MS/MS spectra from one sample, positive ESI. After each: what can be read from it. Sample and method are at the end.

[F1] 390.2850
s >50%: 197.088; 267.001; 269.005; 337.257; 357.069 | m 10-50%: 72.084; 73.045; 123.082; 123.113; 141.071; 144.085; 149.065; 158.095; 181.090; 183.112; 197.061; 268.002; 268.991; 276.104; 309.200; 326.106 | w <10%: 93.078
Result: By mass alone: 141.071 C11H9+, 123.082 C8H11O+. RT = 16.4 min

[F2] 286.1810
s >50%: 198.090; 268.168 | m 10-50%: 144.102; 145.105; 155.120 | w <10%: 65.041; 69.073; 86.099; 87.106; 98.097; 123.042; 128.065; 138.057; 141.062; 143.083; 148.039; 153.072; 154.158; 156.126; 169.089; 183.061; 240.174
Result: Ranked ion formulas (unconfirmed): C18H24NO2+, score 0.93. If right, neutral C18H23NO2, [M+H]+. Assuming C18H24NO2+: fragments: 268.168 C18H22NO+, 240.174 C17H22N+, 198.090 C13H12NO+, 144.102 C7H14NO2+, 98.097 C6H12N+. RT = 16.5 min

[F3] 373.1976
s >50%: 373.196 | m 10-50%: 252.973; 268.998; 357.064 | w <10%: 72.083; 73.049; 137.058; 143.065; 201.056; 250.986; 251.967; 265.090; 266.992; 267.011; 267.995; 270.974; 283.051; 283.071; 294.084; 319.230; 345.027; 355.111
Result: Tentative composition C20H30NaO5+. Another ion of the same compound would help confirm this. RT = 16.5 min

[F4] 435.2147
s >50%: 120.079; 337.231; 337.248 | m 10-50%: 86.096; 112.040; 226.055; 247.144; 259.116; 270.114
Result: By mass alone: 112.040 C5H6NO2+, 86.096 C5H12N+. Commonly read as 86.096 (leucine or isoleucine immonium), though other structures fit. RT = 16.5 min

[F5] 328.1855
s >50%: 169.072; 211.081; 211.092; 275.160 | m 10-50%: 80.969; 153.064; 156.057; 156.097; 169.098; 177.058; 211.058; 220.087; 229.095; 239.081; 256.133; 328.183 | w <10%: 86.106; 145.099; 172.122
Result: Tentative composition C15H26N3O5+. A better scan would help confirm this. RT = 16.5 min.
Assigned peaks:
  m/z 156.057 C9H6N3+
  m/z 169.098 C8H13N2O2+
  m/z 275.160 C12H23N2O5+ (loss of C3H3N)

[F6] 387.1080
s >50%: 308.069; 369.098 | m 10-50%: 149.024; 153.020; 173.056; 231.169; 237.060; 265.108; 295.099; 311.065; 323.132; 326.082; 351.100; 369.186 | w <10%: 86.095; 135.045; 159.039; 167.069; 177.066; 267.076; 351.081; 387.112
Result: Tentative composition C20H19O8+. RT = 16.5 min.
Assigned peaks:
  m/z 135.045 C8H7O2+
  m/z 149.024 C8H5O3+
  m/z 153.020 C7H5O4+
  m/z 237.060 C8H13O8+
  m/z 295.099 C18H15O4+ (loss of C2H4O4)
  m/z 369.098 C20H17O7+ (loss of H2O)
  m/z 387.112 C20H19O8+ (precursor)

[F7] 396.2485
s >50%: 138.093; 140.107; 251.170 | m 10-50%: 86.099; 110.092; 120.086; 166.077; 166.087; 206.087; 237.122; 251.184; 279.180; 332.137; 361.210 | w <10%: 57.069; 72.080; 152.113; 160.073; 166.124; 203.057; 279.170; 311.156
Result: By mass alone: 166.124 C10H16NO+, 72.080 C4H10N+. RT = 16.5 min

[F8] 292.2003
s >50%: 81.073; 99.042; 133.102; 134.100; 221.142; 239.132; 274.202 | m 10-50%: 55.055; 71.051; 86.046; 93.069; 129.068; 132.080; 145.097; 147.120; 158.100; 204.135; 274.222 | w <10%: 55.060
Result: By mass alone: 133.102 C10H13+, 132.080 C9H10N+, 55.055 C4H7+. RT = 16.6 min

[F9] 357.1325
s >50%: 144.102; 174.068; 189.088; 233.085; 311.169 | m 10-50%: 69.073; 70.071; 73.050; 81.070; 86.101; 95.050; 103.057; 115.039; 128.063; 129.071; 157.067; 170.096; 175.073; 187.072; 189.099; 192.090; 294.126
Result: Composition C20H21O6+; not identified further. Another ion of the same compound would help confirm this. RT = 16.6 min

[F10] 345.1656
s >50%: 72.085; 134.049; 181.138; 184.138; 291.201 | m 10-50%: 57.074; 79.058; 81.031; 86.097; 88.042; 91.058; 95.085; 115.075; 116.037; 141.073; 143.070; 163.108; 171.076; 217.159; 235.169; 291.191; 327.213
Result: By mass alone: 86.097 C5H12N+. Commonly read as 86.097 (leucine or isoleucine immonium), though other structures fit. RT = 16.6 min

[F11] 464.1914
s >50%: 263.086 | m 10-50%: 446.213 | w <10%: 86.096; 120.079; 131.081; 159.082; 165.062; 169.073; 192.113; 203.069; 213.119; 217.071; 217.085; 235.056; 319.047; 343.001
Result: By mass alone: 131.081 C5H11N2O2+, 86.096 C5H12N+. RT = 16.6 min

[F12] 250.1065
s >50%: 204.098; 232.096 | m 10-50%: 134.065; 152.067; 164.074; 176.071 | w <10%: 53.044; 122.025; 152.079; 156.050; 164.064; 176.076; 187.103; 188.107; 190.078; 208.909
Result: Tentative composition C13H16NO4+. Another ion of the same compound would help confirm this. RT = 16.6 min

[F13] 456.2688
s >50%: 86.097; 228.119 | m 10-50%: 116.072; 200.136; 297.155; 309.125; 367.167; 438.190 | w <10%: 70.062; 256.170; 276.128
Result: By mass alone: 116.072 C5H10NO2+, 86.097 C5H12N+. Commonly read as 86.097 (leucine or isoleucine immonium), though other structures fit. RT = 16.6 min

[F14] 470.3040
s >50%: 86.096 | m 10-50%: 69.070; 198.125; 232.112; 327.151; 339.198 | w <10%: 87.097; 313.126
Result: By mass alone: 86.096 C5H12N+, 69.070 C5H9+. Commonly read as 86.096 (leucine or isoleucine immonium), though other structures fit. RT = 16.6 min

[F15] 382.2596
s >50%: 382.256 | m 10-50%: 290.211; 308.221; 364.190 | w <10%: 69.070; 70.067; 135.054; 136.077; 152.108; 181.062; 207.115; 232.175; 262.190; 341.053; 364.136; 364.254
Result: Likely 2,3-dihydroxypropyl 4-(11-hydroxyundecylamino)benzoate, O=C(OCC(O)CO)c1ccc(NCCCCCCCCCCCO)cc1 or a close isomer (C21H35NO5, [M+H]+). RT = 16.6 min

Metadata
Source given for the study: vinegar
MS platform: Agilent 5977B,  TripleTOF5600
Material: commercial vinegar
Project: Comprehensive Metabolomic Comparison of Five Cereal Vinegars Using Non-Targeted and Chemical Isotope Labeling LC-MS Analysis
Tags: GC-MS, LC-MS
